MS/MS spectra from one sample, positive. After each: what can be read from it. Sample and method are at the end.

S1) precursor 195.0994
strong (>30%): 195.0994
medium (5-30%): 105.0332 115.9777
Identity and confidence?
Ion formula C11H15O3+; adduct and structure open. A better scan would help confirm this. tR 3.8 min.

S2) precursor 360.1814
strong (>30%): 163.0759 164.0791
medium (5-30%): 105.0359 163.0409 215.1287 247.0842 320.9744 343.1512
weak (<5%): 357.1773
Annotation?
Tentatively Di(propylene glycol) dibenzoate, CC(COCC(C)OC(=O)c1ccccc1)OC(=O)c1ccccc1 (C20H22O5, [M+NH4]+). Likely class: Benzene and substituted derivatives. tR 3.8 min.
Structure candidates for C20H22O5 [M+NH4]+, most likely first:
  Di(propylene glycol) dibenzoate, CC(COCC(C)OC(=O)c1ccccc1)OC(=O)c1ccccc1 (0.60)
  2-(2-benzoyloxypropoxy)propyl benzoate, CC(COC(=O)c1ccccc1)OCC(C)OC(=O)c1ccccc1 (0.14)
  2-(1-benzoyloxypropan-2-yloxy)propyl benzoate, CC(COC(=O)c1ccccc1)OC(C)COC(=O)c1ccccc1 (0.06)
  3-(3-benzoyloxypropoxy)propyl benzoate, O=C(OCCCOCCCOC(=O)c1ccccc1)c1ccccc1 (0.04)
  something else (0.16)
Assigned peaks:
  343.1512: C20H23O5+ (loss of NH3)
  215.1287: C11H19O4+
  163.0759: C10H11O2+

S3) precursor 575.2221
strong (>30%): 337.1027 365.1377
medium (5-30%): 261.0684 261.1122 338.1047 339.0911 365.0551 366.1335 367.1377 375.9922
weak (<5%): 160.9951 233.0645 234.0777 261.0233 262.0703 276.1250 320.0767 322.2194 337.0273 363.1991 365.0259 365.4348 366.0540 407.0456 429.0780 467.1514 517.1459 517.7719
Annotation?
C31H36NaO9+; most likely C31H36O9 as [M+Na]+. No structure assigned. tR 3.8 min.
Assigned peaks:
  337.1027: C18H18NaO5+

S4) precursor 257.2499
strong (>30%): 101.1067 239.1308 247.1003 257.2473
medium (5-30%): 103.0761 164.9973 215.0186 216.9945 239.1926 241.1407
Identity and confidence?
Best ion formula, uncertain: C16H33O2+. A better scan would help confirm this. tR 4.0 min.

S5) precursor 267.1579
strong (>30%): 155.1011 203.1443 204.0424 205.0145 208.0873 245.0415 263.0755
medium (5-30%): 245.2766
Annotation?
Mass differences fit C3H9N to 208.0873, CH2O2 + H2O to 203.1443. tR 4.1 min.

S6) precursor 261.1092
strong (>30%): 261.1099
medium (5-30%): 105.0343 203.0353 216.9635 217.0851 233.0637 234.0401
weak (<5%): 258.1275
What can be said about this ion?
Ion formula C13H18NaO4+; adduct and structure open. Another ion of the same compound would help confirm this. tR 4.2 min.

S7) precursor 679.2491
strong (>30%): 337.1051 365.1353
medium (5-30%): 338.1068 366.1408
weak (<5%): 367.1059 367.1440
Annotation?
Ranked ion formulas (unconfirmed): C33H44O13P+, score 0.08. tR 4.3 min.

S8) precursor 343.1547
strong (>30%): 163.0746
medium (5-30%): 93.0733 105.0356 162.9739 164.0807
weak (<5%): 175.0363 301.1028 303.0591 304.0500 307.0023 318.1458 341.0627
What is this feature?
Likely Di(propylene glycol) dibenzoate, CC(COCC(C)OC(=O)c1ccccc1)OC(=O)c1ccccc1 (C20H22O5, [M+H]+). A better scan would help confirm this. tR 4.3 min.
Structure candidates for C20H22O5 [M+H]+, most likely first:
  Di(propylene glycol) dibenzoate, CC(COCC(C)OC(=O)c1ccccc1)OC(=O)c1ccccc1 (0.77)
  2-(2-benzoyloxypropoxy)propyl benzoate, CC(COC(=O)c1ccccc1)OCC(C)OC(=O)c1ccccc1 (0.05)
  something else (0.18)
Assigned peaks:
  163.0746: C10H11O2+ (piece *CC(C)OC(=O)c1ccccc1)

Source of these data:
Mass spectrometer: maXis
Run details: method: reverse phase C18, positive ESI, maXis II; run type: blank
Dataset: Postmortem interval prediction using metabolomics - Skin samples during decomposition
